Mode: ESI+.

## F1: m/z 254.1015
55.0547;7 (C4H7+) / 70.0653;5 (C4H8N+) / 77.9343;5 / 84.0808;14 (C5H10N+) / 87.0444;6 (C4H7O2+) / 101.0598;23 (C5H9O2+) / 145.9430;6 / 153.0655;9 / 180.0638;7 / 192.0321;5 / 195.1130;11 / 208.0599;9 (C10H10NO4+ loss of C2H6O) / 223.1049;6 / 236.0912;8 (C12H14NO4+ loss of H2O) / 254.1008;100 (precursor)
What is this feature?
Ion formula probably C12H16NO5+. This scan alone may not settle the call. Confidence 0.75. RT = 0.4 min

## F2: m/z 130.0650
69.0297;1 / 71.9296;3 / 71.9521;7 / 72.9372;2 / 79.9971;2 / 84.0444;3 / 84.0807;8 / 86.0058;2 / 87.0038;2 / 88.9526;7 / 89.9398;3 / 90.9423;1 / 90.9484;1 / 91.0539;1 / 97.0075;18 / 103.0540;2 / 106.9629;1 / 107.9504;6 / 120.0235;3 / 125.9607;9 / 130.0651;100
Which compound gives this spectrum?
Ion formula probably C9H8N+. This spectrum alone may not be enough to confirm it. RT = 3.7 min

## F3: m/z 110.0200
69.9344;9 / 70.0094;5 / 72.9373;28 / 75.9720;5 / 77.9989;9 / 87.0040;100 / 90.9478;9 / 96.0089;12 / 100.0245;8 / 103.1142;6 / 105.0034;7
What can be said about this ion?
Reads as magnesium adduct ion (MgC2H4N3O+). Confidence 0.92. RT = 0.2 min

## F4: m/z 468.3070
110.0713;68 (C5H8N3+) / 137.8651;3 / 156.0768;100 (C6H10N3O2+) / 304.1941;4 / 308.7128;3 / 344.1731;5 / 424.3203;3 / 459.8846;4 / 468.3065;29 (precursor)
Identity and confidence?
Ion formula probably C24H42N3O6+. Confidence 0.65. RT = 3.6 min

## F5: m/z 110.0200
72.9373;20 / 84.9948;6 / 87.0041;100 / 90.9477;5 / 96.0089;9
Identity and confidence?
Reads as magnesium adduct ion (MgC2H4N3O+). This scan alone may not settle the call. Confidence 0.90. RT = 1.9 min

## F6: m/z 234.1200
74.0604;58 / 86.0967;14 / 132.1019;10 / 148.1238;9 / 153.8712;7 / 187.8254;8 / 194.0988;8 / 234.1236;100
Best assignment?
By mass alone: 132.1019 C6H14NO2+, 86.0967 C5H12N+, 74.0604 C3H8NO+. Often a marker: 86.0967 (leucine or isoleucine immonium); isomers are possible. RT = 0.6 min

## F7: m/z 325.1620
51.9585;3 / 96.1304;4 / 118.8684;4 / 263.1610;100 (C14H24NaO3+ loss of CH2O3) / 264.1653;5 / 296.1562;5 / 307.1504;18 (C15H24NaO5+ loss of H2O) / 308.0920;8 / 308.1545;5 / 325.1628;39 (precursor)
Annotation?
Ion C15H26NaO6+, likely [M+Na]+ of C15H26O6; structure open. This scan alone may not settle the call. Confidence 0.77. RT = 2.9 min

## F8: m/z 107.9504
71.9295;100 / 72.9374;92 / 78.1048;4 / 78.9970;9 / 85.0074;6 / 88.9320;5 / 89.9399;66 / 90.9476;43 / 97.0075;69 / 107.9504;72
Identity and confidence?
Likely inorganic or metal-containing ion. Confidence 0.80. RT = 0.1 min

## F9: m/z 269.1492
69.0449;19 (C3H5N2+) / 83.0495;4 (C5H7O+) / 101.0595;13 (C5H9O2+) / 112.9244;3 / 114.9448;3 / 129.9383;3 / 169.0971;21 (C8H13N2O2+) / 269.1494;100 (precursor)
What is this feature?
Ion formula probably C13H21N2O4+. This ion alone may not settle the call. Confidence 0.79. RT = 0.6 min

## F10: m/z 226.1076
55.0547;16 (C4H7+) / 70.0651;8 (C4H8N+) / 82.0650;2 (C5H8N+) / 83.0489;8 (C5H7O+) / 84.0808;16 (C5H10N+) / 87.0439;3 (C4H7O2+) / 96.0438;9 (C5H6NO+) / 101.0597;38 (C5H9O2+) / 108.0443;16 (C6H6NO+) / 110.0705;7 / 116.0701;3 (C5H10NO2+) / 126.0549;48 (C6H8NO2+) / 140.0334;6 (C6H6NO3+ loss of C5H10O) / 140.0699;3 (C7H10NO2+ loss of C4H6O2) / 179.1170;3 / 180.1003;7 / 182.0801;6 / 208.0586;2 / 208.0958;20 / 209.0904;6 / 209.1271;8 / 226.1061;100 (precursor)
What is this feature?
Ion C11H16NO4+, likely [M+H]+ of C11H15NO4; structure open. Confidence 0.82. RT = 0.4 min

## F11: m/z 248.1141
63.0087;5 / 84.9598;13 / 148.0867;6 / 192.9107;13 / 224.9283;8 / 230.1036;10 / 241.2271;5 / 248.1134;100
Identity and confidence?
Ion formula probably C11H14N5O2+. This scan alone may not settle the call. RT = 0.7 min

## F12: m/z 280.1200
70.0653;3 / 72.0810;4 (C4H10N+) / 84.0808;100 (C5H10N+) / 85.0285;3 / 104.1068;3 / 115.0384;4 / 120.0806;23 (C8H10N+) / 130.0652;6 (C9H8N+) / 131.0577;6 / 132.0802;16 (C9H10N+) / 143.1179;16 / 144.0813;4 / 156.0807;6 (C11H10N+) / 176.0705;30 (C10H10NO2+) / 198.0913;6 (C13H12NO+ loss of CH6O4) / 216.1015;4 (C13H14NO2+ loss of CH2O2 + H2O) / 234.1125;45 (C13H16NO3+ loss of CH2O2) / 235.1087;10 / 244.0960;4 / 262.1070;35 (C14H16NO4+ loss of H2O) / 263.2813;3
Identity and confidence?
Ion formula probably C14H18NO5+. Confidence 0.73. RT = 0.5 min

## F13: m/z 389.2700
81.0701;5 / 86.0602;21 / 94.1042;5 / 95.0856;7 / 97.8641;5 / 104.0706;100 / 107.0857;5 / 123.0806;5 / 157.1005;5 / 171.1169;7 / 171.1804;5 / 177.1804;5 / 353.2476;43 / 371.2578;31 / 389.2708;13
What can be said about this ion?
Ion formula C24H37O4+; adduct and structure open. This scan alone may not settle the call. RT = 3.7 min

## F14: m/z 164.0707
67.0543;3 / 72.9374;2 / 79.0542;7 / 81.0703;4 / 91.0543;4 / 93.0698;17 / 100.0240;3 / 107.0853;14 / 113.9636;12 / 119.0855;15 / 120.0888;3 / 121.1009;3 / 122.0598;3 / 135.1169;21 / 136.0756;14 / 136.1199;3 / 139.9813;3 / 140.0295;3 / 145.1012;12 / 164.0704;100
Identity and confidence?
Ion formula C9H10NO2+; adduct and structure open. This ion alone may not settle the call. RT = 2.7 min

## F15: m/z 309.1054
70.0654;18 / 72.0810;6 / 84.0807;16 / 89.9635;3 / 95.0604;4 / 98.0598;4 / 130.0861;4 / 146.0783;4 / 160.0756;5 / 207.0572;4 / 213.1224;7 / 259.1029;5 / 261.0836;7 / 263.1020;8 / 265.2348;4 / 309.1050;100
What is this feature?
By mass alone: 130.0861 C6H12NO2+, 98.0598 C5H8NO+, 95.0604 C5H7N2+, 84.0807 C5H10N+, 72.0810 C4H10N+, 70.0654 C4H8N+. Often a marker: 84.0807 (lysine or pipecolate immonium), 70.0654 (proline immonium); isomers are possible. RT = 0.4 min

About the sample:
Sample origin: Rattus norvegicus
MS platform: Q Exactive
Method: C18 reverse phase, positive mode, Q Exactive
Extract: 50% MeOH
Material: cecum
Setting: site MI
Title: CMI - SEED - Cecum Metabolomics
MassIVE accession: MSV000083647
